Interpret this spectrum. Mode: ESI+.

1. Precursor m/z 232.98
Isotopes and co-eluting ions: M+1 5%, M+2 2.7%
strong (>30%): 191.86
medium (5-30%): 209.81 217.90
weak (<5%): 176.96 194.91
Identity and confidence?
Reads as inorganic or metal-containing ion. This scan alone may not settle the call. (p = 0.78). It comes off at 11.2 min. CE 35.

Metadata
Listed for the study as a whole: Physcomitrium patens, blank sample
MS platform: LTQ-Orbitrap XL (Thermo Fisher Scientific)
This injection: organism: Physcomitrium patens; tissue: gametophore; strain: Gransden; treatment: 18O treatment
Data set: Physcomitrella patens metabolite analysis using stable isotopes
